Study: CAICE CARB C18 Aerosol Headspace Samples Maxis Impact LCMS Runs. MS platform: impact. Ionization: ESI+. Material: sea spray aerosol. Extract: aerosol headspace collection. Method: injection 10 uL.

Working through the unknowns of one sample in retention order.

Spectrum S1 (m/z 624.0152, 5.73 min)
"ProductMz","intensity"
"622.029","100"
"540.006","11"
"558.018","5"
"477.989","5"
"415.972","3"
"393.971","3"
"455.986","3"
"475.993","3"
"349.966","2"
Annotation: Likely inorganic or metal-containing ion. Confidence 0.80.

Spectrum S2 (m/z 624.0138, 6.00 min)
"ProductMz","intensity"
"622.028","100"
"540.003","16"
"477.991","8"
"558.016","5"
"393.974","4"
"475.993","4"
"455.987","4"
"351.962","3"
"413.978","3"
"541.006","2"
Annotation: Likely inorganic or metal-containing ion. A better scan would help confirm this. Confidence 0.63.

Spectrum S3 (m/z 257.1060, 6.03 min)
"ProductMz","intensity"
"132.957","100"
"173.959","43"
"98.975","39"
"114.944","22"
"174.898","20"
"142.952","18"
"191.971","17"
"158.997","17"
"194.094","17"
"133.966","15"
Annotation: Unassigned.

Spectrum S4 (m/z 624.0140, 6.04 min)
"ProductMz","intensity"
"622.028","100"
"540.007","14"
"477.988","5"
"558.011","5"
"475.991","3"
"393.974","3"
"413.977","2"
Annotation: Likely inorganic or metal-containing ion. A better scan would help confirm this. Confidence 0.57.

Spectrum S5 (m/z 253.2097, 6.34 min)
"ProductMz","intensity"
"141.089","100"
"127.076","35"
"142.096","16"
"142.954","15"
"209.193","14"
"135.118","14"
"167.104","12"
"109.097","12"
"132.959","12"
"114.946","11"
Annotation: No confident match or formula.

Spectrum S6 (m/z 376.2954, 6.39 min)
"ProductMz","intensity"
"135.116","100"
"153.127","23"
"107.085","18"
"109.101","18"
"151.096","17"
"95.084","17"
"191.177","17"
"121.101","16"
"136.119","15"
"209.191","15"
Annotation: Formula candidates: C22H38N3O2+, score 0.14.

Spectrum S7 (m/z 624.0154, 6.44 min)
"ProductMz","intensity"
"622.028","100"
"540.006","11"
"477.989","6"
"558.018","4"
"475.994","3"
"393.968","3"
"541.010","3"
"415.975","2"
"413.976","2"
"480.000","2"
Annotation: Likely inorganic or metal-containing ion. A better scan would help confirm this. Confidence 0.65.

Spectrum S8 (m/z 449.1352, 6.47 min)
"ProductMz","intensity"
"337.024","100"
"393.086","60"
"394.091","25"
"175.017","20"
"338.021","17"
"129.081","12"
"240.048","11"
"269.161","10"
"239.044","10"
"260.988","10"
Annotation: Formula candidates: C21H25N2O7S+, score 0.15.

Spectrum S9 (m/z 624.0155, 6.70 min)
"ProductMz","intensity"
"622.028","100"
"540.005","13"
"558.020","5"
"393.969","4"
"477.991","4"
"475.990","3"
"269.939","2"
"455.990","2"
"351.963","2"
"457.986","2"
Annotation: Likely inorganic or metal-containing ion. A better scan would help confirm this. Confidence 0.65.

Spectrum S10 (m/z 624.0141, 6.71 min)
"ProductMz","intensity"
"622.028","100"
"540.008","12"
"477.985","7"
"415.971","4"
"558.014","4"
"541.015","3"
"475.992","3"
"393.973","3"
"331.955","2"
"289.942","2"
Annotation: Likely inorganic or metal-containing ion. A better scan would help confirm this. Confidence 0.67.

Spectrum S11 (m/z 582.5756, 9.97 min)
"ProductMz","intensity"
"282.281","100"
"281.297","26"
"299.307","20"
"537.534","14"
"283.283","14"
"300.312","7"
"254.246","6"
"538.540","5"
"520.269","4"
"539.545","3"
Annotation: Formula candidates: C37H76NO3+, score 0.19.

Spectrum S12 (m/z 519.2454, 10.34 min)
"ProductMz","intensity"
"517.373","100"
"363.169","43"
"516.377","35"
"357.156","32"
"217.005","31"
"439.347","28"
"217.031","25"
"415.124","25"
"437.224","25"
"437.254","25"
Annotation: No annotation.

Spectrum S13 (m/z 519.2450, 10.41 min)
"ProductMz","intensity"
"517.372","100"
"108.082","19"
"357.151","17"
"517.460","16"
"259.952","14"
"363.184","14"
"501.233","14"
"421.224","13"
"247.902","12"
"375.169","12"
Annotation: Losses from the precursor: H2O to 501.233.

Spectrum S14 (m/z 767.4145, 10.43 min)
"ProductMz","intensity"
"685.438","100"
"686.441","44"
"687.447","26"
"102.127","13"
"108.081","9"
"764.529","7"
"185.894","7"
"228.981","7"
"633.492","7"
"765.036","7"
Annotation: Losses from the precursor: HPO3 to 687.447.

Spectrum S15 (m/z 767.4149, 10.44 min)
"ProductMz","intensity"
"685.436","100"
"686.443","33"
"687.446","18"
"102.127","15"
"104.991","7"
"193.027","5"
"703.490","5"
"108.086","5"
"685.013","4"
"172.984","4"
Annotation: Losses from the precursor: HPO3 to 687.446.

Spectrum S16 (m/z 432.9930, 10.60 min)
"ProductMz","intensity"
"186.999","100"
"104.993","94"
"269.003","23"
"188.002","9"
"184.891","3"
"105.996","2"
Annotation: Likely salt cluster ion: C10H15O10Na6+. Confidence 0.87.

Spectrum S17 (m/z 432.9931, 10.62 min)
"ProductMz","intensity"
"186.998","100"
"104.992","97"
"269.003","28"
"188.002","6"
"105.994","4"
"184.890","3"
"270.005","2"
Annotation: Likely salt cluster ion: C10H15O10Na6+. Confidence 0.87.

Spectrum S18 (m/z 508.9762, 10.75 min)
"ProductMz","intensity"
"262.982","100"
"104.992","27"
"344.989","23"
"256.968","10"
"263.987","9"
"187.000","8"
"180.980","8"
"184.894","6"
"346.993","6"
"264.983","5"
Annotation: Likely inorganic or metal-containing ion. Confidence 0.80.

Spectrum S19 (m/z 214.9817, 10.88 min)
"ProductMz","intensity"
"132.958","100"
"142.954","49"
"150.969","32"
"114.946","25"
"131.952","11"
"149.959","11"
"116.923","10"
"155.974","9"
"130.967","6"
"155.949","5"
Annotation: Likely inorganic or metal-containing ion. Confidence 0.80.

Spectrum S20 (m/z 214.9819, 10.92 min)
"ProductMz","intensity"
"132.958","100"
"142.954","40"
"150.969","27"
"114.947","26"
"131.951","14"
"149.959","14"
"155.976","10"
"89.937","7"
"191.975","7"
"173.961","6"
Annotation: Likely inorganic or metal-containing ion. Confidence 0.80.
